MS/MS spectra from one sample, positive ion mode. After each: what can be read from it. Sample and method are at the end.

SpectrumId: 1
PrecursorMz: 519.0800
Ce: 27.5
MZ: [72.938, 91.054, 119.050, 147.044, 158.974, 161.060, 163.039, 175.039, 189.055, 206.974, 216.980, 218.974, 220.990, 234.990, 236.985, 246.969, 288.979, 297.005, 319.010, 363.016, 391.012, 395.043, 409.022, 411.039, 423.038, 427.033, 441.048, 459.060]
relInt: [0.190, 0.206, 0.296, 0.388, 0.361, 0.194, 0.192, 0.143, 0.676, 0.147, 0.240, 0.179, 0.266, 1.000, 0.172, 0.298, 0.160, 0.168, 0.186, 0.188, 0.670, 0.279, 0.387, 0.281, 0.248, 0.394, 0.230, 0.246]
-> Mass differences fit C2H4O2 to 459.060. By mass alone: 91.054 C7H7+. Possible markers: 91.054 (benzyl or tropylium). No formula scored well. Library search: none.

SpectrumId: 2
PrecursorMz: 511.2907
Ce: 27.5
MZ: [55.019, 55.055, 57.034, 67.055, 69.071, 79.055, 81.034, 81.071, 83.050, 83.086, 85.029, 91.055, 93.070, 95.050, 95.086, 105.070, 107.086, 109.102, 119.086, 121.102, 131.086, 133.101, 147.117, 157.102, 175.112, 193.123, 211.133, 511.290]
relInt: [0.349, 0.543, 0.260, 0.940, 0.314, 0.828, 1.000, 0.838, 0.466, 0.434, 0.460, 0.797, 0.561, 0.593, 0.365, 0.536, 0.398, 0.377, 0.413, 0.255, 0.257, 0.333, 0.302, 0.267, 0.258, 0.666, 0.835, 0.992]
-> Ion C27H43O9+, likely [M+H]+ of C27H42O9; structure open. Confidence 0.75.
Annotated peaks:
- m/z 55.019 C3H3O+
- m/z 55.055 C4H7+
- m/z 57.034 C3H5O+
- m/z 67.055 C5H7+
- m/z 69.071 C5H9+
- m/z 79.055 C6H7+
- m/z 81.034 C5H5O+
- m/z 81.071 C6H9+
- m/z 83.050 C5H7O+
- m/z 83.086 C6H11+
- m/z 85.029 C4H5O2+
- m/z 91.055 C7H7+
- m/z 93.070 C7H9+
- m/z 95.050 C6H7O+
- m/z 95.086 C7H11+
- m/z 105.070 C8H9+
- m/z 107.086 C8H11+
- m/z 109.102 C8H13+
- m/z 119.086 C9H11+
- m/z 121.102 C9H13+
- m/z 131.086 C10H11+
- m/z 133.101 C10H13+
- m/z 147.117 C11H15+
- m/z 157.102 C12H13+
- m/z 175.112 C12H15O+
- m/z 193.123 C12H17O2+
- m/z 211.133 C12H19O3+
- m/z 511.290 C27H43O9+ precursor

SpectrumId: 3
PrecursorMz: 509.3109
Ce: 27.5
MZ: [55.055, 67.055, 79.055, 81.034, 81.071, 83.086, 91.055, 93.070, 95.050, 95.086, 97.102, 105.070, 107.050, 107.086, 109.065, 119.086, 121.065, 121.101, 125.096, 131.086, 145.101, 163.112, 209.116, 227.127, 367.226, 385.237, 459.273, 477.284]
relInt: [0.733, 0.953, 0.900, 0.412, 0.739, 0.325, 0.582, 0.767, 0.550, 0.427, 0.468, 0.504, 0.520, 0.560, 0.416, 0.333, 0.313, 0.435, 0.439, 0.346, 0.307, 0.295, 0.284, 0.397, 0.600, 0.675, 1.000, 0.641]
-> Best ion formula, uncertain: C28H45O8+. Confidence 0.78.
Annotated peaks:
- m/z 55.055 C4H7+
- m/z 67.055 C5H7+
- m/z 79.055 C6H7+
- m/z 81.034 C5H5O+
- m/z 81.071 C6H9+
- m/z 83.086 C6H11+
- m/z 91.055 C7H7+
- m/z 93.070 C7H9+
- m/z 95.050 C6H7O+
- m/z 95.086 C7H11+
- m/z 97.102 C7H13+
- m/z 105.070 C8H9+
- m/z 107.050 C7H7O+
- m/z 107.086 C8H11+
- m/z 109.065 C7H9O+
- m/z 119.086 C9H11+
- m/z 121.065 C8H9O+
- m/z 121.101 C9H13+
- m/z 125.096 C8H13O+
- m/z 131.086 C10H11+
- m/z 145.101 C11H13+
- m/z 163.112 C11H15O+

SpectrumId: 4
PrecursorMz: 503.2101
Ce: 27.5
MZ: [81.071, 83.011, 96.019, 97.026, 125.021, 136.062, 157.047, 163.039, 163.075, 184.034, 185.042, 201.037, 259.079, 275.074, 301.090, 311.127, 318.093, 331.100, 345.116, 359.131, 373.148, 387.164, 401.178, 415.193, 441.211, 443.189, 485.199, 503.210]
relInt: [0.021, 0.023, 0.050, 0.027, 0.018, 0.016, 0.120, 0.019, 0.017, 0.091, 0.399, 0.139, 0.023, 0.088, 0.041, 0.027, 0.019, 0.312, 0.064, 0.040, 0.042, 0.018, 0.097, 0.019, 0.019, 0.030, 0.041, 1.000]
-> No formula scored well. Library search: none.

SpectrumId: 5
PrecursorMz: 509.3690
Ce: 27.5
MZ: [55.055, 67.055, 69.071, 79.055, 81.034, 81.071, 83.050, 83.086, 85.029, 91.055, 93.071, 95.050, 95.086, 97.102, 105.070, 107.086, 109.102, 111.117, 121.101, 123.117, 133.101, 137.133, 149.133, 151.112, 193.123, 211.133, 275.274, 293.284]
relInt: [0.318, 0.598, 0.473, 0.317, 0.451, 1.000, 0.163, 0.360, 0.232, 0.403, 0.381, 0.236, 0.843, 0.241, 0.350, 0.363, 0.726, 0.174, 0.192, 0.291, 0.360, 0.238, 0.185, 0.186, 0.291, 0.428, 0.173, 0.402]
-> Best ion formula, uncertain: C26H53O9+. Confidence 0.58.
Annotated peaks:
- m/z 55.055 C4H7+
- m/z 67.055 C5H7+
- m/z 69.071 C5H9+
- m/z 79.055 C6H7+
- m/z 81.034 C5H5O+
- m/z 81.071 C6H9+
- m/z 83.050 C5H7O+
- m/z 83.086 C6H11+
- m/z 85.029 C4H5O2+
- m/z 91.055 C7H7+
- m/z 93.071 C7H9+
- m/z 95.050 C6H7O+
- m/z 95.086 C7H11+
- m/z 97.102 C7H13+
- m/z 105.070 C8H9+
- m/z 107.086 C8H11+
- m/z 109.102 C8H13+
- m/z 111.117 C8H15+
- m/z 121.101 C9H13+
- m/z 123.117 C9H15+
- m/z 133.101 C10H13+
- m/z 137.133 C10H17+
- m/z 149.133 C11H17+
- m/z 151.112 C10H15O+
- m/z 193.123 C12H17O2+
- m/z 211.133 C12H19O3+
- m/z 275.274 C20H35+

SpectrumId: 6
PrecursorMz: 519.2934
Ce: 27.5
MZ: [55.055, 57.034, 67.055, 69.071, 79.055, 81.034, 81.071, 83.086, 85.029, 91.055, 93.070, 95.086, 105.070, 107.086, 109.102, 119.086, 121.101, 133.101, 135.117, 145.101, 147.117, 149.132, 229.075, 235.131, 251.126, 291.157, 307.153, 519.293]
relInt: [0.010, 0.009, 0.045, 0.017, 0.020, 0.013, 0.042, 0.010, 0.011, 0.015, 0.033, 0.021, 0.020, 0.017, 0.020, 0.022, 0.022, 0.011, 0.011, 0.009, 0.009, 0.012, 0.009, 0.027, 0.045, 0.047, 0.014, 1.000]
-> Ion C27H44NaO8+, likely [M+Na]+ of C27H44O8; structure open. Confidence 0.76.
Annotated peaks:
- m/z 55.055 C4H7+
- m/z 57.034 C3H5O+
- m/z 67.055 C5H7+
- m/z 69.071 C5H9+
- m/z 79.055 C6H7+
- m/z 81.034 C5H5O+
- m/z 81.071 C6H9+
- m/z 83.086 C6H11+
- m/z 85.029 C4H5O2+
- m/z 91.055 C7H7+
- m/z 93.070 C7H9+
- m/z 95.086 C7H11+
- m/z 105.070 C8H9+
- m/z 107.086 C8H11+
- m/z 109.102 C8H13+
- m/z 119.086 C9H11+
- m/z 121.101 C9H13+
- m/z 133.101 C10H13+
- m/z 135.117 C10H15+
- m/z 145.101 C11H13+
- m/z 147.117 C11H15+
- m/z 149.132 C11H17+
- m/z 235.131 C12H20NaO3+
- m/z 251.126 C12H20NaO4+
- m/z 291.157 C15H24NaO4+
- m/z 307.153 C15H24NaO5+
- m/z 519.293 C27H44NaO8+ precursor

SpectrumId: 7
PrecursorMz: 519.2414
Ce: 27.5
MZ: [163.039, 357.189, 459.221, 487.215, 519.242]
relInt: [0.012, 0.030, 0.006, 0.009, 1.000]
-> Ion C22H40NaO12+, likely [M+Na]+ of C22H40O12; structure open. Confidence 0.70.
Candidates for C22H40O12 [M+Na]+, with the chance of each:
- CCCCCCCCCC(=O)OCC1OC(OC2(CO)OC(CO)C(O)C2O)C(O)C(O)C1O 0.37
- CCCCCCCCCC(=O)OCC1OC(CO)(OC2OC(OC)C(O)C(O)C2O)C(O)C1O 0.13
- CC(C)CCCCCCC(=O)OCC1OC(OC2OC(CO)C(O)C(O)C2O)C(O)C(O)C1O 0.10
- CCCCCCCCCC(=O)OCC1OC(OC2OC(CO)C(O)C(O)C2O)C(O)C(O)C1O 0.09
- not listed 0.31
Annotated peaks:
- m/z 163.039 C9H7O3+
- m/z 357.189 C16H30NaO7+
- m/z 459.221 C20H36NaO10+ (C2H4O2 lost)
- m/z 487.215 C21H36NaO11+ (CH4O lost)
- m/z 519.242 C22H40NaO12+ precursor

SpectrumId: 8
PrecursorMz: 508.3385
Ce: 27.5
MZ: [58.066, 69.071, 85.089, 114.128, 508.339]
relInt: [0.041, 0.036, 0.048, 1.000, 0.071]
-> By mass alone: 114.128 C7H16N+. Tentative formulas, best first: C27H46N3O6+, score 0.35. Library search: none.

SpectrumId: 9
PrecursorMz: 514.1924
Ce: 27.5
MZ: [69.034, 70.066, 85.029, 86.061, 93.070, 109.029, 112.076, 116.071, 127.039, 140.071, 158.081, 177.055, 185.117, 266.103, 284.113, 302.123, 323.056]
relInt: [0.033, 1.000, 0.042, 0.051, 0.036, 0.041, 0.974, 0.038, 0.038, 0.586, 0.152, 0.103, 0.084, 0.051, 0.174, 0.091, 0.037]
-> Best ion formula, uncertain: C23H32NO12+. Confidence 0.59.
Annotated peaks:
- m/z 70.066 C4H8N+
- m/z 85.029 C4H5O2+
- m/z 86.061 C4H8NO+
- m/z 109.029 C6H5O2+
- m/z 112.076 C6H10NO+
- m/z 140.071 C7H10NO2+
- m/z 158.081 C7H12NO3+
- m/z 177.055 C10H9O3+
- m/z 185.117 C10H17O3+
- m/z 266.103 C13H16NO5+
- m/z 284.113 C13H18NO6+
- m/z 302.123 C13H20NO7+

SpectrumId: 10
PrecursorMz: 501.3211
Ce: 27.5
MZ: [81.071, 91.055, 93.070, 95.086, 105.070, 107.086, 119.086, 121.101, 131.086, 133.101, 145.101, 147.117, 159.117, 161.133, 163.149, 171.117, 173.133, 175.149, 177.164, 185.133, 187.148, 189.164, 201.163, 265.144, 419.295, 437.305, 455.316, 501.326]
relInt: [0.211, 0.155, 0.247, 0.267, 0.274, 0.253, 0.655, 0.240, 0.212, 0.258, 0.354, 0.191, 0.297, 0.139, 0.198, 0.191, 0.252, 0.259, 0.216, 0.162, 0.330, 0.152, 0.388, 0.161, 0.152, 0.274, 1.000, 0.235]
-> Ion C30H45O6+, likely [M+H]+ of C30H44O6; structure open. Confidence 0.82.
Annotated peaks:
- m/z 81.071 C6H9+
- m/z 91.055 C7H7+
- m/z 93.070 C7H9+
- m/z 95.086 C7H11+
- m/z 105.070 C8H9+
- m/z 107.086 C8H11+
- m/z 119.086 C9H11+
- m/z 121.101 C9H13+
- m/z 131.086 C10H11+
- m/z 133.101 C10H13+
- m/z 145.101 C11H13+
- m/z 147.117 C11H15+
- m/z 159.117 C12H15+
- m/z 161.133 C12H17+
- m/z 163.149 C12H19+
- m/z 171.117 C13H15+
- m/z 173.133 C13H17+
- m/z 175.149 C13H19+
- m/z 177.164 C13H21+
- m/z 185.133 C14H17+
- m/z 187.148 C14H19+
- m/z 189.164 C14H21+
- m/z 201.163 C15H21+
- m/z 265.144 C15H21O4+
- m/z 419.295 C29H39O2+ (CH6O4 lost)
- m/z 437.305 C29H41O3+ (CH2O2 + H2O lost)
- m/z 455.316 C29H43O4+ (CH2O2 lost)
- m/z 501.326 C30H45O6+ precursor

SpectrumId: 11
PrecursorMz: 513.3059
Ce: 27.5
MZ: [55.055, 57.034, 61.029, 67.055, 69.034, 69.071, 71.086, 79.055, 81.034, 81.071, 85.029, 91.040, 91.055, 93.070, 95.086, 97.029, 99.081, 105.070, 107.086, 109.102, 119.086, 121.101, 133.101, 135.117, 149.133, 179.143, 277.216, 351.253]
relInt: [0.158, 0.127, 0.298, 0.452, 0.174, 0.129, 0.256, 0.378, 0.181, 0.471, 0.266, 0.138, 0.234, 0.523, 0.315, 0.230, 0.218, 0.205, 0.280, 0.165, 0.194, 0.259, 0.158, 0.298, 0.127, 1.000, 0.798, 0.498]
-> Best ion formula, uncertain: C27H45O9+. Confidence 0.78.
Annotated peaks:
- m/z 55.055 C4H7+
- m/z 57.034 C3H5O+
- m/z 61.029 C2H5O2+
- m/z 67.055 C5H7+
- m/z 69.034 C4H5O+
- m/z 69.071 C5H9+
- m/z 71.086 C5H11+
- m/z 79.055 C6H7+
- m/z 81.034 C5H5O+
- m/z 81.071 C6H9+
- m/z 85.029 C4H5O2+
- m/z 91.040 C3H7O3+
- m/z 91.055 C7H7+
- m/z 93.070 C7H9+
- m/z 95.086 C7H11+
- m/z 97.029 C5H5O2+
- m/z 99.081 C6H11O+
- m/z 105.070 C8H9+
- m/z 107.086 C8H11+
- m/z 109.102 C8H13+
- m/z 119.086 C9H11+
- m/z 121.101 C9H13+
- m/z 133.101 C10H13+
- m/z 135.117 C10H15+
- m/z 149.133 C11H17+
- m/z 179.143 C12H19O+
- m/z 277.216 C18H29O2+
- m/z 351.253 C21H35O4+

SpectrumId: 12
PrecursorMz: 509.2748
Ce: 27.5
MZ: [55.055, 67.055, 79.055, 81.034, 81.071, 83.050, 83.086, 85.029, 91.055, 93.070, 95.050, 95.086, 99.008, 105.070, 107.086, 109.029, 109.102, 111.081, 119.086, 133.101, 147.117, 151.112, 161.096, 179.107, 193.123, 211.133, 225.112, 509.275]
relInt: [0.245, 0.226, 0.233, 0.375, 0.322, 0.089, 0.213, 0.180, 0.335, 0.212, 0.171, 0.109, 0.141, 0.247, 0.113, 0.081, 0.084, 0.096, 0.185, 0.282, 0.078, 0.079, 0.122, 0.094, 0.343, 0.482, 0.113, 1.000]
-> Best ion formula, uncertain: C27H41O9+. Confidence 0.79.
Annotated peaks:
- m/z 55.055 C4H7+
- m/z 67.055 C5H7+
- m/z 79.055 C6H7+
- m/z 81.034 C5H5O+
- m/z 81.071 C6H9+
- m/z 83.050 C5H7O+
- m/z 83.086 C6H11+
- m/z 85.029 C4H5O2+
- m/z 91.055 C7H7+
- m/z 93.070 C7H9+
- m/z 95.050 C6H7O+
- m/z 95.086 C7H11+
- m/z 99.008 C4H3O3+
- m/z 105.070 C8H9+
- m/z 107.086 C8H11+
- m/z 109.029 C6H5O2+
- m/z 109.102 C8H13+
- m/z 111.081 C7H11O+
- m/z 119.086 C9H11+
- m/z 133.101 C10H13+
- m/z 147.117 C11H15+
- m/z 151.112 C10H15O+
- m/z 161.096 C11H13O+
- m/z 179.107 C11H15O2+
- m/z 193.123 C12H17O2+
- m/z 211.133 C12H19O3+
- m/z 225.112 C12H17O4+
- m/z 509.275 C27H41O9+ precursor

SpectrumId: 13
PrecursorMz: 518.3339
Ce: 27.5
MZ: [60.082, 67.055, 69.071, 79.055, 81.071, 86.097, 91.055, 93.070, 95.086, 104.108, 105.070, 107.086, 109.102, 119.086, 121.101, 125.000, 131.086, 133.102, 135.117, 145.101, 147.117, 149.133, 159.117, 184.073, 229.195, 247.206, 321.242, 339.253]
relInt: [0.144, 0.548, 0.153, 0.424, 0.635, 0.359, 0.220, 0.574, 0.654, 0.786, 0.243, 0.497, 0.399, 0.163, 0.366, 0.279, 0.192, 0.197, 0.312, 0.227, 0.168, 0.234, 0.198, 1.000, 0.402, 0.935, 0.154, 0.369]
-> By mass alone: 159.117 C12H15+, 149.133 C11H17+, 147.117 C11H15+, 145.101 C11H13+, 135.117 C10H15+, 133.102 C10H13+, 131.086 C10H11+, 121.101 C9H13+, 119.086 C9H11+, 109.102 C8H13+, 107.086 C8H11+, 105.070 C8H9+, 104.108 C5H14NO+, 95.086 C7H11+, 93.070 C7H9+, 91.055 C7H7+, 86.097 C5H12N+, 81.071 C6H9+. Possible markers: 104.108 (choline), 91.055 (benzyl or tropylium). No formula scored well. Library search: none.

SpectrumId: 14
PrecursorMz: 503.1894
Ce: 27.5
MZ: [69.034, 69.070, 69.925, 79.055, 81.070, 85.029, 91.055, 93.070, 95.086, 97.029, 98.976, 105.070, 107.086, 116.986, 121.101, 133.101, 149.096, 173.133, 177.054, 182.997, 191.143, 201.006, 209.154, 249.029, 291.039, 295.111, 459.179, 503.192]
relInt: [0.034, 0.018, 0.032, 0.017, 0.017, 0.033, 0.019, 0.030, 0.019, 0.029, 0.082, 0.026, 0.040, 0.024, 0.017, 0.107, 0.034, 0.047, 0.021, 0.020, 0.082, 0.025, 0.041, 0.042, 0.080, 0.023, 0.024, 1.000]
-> Best ion formula, uncertain: C24H32NaO10+. Confidence 0.59.
Annotated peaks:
- m/z 69.034 C4H5O+
- m/z 69.070 C5H9+
- m/z 79.055 C6H7+
- m/z 81.070 C6H9+
- m/z 85.029 C4H5O2+
- m/z 91.055 C7H7+
- m/z 93.070 C7H9+
- m/z 95.086 C7H11+
- m/z 97.029 C5H5O2+
- m/z 105.070 C8H9+
- m/z 107.086 C8H11+
- m/z 121.101 C9H13+
- m/z 133.101 C10H13+
- m/z 149.096 C10H13O+
- m/z 173.133 C13H17+
- m/z 177.054 C10H9O3+
- m/z 191.143 C13H19O+
- m/z 209.154 C13H21O2+
- m/z 503.192 C24H32NaO10+ precursor

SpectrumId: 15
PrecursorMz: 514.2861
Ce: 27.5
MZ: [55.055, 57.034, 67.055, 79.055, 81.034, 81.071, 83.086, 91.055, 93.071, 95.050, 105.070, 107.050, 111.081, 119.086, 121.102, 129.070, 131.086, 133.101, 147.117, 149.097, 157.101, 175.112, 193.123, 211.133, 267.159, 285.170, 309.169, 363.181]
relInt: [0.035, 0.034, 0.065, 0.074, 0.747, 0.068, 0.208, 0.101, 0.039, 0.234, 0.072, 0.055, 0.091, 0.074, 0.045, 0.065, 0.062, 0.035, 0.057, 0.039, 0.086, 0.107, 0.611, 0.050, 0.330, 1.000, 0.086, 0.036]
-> Ion C22H44NO12+, likely [M+NH4]+ of C22H40O12; structure open. Confidence 0.96.
Annotated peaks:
- m/z 67.055 C5H7+
- m/z 79.055 C6H7+
- m/z 81.034 C5H5O+
- m/z 81.071 C6H9+
- m/z 83.086 C6H11+
- m/z 91.055 C7H7+
- m/z 95.050 C6H7O+
- m/z 105.070 C8H9+
- m/z 107.050 C7H7O+
- m/z 111.081 C7H11O+
- m/z 119.086 C9H11+
- m/z 121.102 C9H13+
- m/z 129.070 C10H9+
- m/z 131.086 C10H11+
- m/z 147.117 C11H15+
- m/z 157.101 C12H13+
- m/z 175.112 C12H15O+
- m/z 193.123 C12H17O2+
- m/z 211.133 C12H19O3+
- m/z 267.159 C15H23O4+

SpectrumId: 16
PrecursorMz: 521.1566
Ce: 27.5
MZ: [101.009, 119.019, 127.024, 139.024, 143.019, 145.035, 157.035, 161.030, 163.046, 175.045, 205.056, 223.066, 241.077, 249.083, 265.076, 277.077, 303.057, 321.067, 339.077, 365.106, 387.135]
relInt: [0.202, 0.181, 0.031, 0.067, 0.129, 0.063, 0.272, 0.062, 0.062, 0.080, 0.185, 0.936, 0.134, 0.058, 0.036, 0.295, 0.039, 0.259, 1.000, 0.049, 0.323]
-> Tentative formulas, best first: C22H30N2NaO9S+, score 0.18. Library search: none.

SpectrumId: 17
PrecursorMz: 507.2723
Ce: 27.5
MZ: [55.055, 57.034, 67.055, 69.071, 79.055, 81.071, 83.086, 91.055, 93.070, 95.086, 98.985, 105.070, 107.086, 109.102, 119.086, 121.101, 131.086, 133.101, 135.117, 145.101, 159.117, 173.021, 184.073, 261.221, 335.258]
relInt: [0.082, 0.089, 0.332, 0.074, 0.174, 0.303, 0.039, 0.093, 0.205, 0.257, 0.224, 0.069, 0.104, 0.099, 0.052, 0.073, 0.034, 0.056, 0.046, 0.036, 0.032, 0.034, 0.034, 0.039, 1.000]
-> Probably LPG 18:3, C24H43O9P, as [M+H]+. Confidence 0.89.
Annotated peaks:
- m/z 55.055 C4H7+
- m/z 57.034 C3H5O+
- m/z 67.055 C5H7+
- m/z 69.071 C5H9+
- m/z 79.055 C6H7+
- m/z 81.071 C6H9+
- m/z 91.055 C7H7+
- m/z 93.070 C7H9+
- m/z 95.086 C7H11+
- m/z 98.985 H4O4P+
- m/z 105.070 C8H9+
- m/z 107.086 C8H11+
- m/z 109.102 C8H13+
- m/z 119.086 C9H11+
- m/z 121.101 C9H13+
- m/z 133.101 C10H13+
- m/z 135.117 C10H15+
- m/z 335.258 C21H35O3+

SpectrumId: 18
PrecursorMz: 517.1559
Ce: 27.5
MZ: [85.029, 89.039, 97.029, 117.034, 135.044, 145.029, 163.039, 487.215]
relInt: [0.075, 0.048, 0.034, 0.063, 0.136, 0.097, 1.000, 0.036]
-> Tentatively O=C(C=Cc1ccc(OC2OC(CO)C(O)C(O)C2O)c(O)c1)OC1CC(O)(C(=O)O)CC(O)C1O or a related isomer (C22H28O14, [M+H]+). Confidence 0.52.
Candidates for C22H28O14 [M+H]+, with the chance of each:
- O=C(C=Cc1ccc(OC2OC(CO)C(O)C(O)C2O)c(O)c1)OC1CC(O)(C(=O)O)CC(O)C1O 0.12
- 4-O-(4-O-glucopyranosylcaffeoyl)quinic acid, O=C(C=Cc1ccc(OC2OC(CO)C(O)C(O)C2O)c(O)c1)OC1C(O)CC(O)(C(=O)O)CC1O 0.06
- not listed 0.82
Annotated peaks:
- m/z 85.029 C4H5O2+
- m/z 89.039 C7H5+
- m/z 117.034 C8H5O+
- m/z 135.044 C8H7O2+
- m/z 145.029 C9H5O2+
- m/z 163.039 C9H7O3+

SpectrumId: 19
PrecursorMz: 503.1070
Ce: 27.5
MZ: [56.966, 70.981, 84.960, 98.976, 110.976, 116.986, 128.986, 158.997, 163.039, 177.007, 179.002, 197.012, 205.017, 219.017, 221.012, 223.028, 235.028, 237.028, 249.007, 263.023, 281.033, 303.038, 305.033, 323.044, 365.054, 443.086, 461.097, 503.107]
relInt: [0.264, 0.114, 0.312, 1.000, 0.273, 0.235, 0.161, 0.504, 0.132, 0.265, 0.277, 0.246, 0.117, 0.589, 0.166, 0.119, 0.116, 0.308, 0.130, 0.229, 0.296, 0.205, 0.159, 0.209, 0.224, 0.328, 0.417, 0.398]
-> Reads as calcium adduct ion (CaC17H25N3O12+). Confidence 0.53.

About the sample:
Study organism: Gardenia jasminoides
Mass spectrometer: Q Exactive
Study: Reference metabolome of Gardenia jasminoides, several tissues, redundant spectra removed
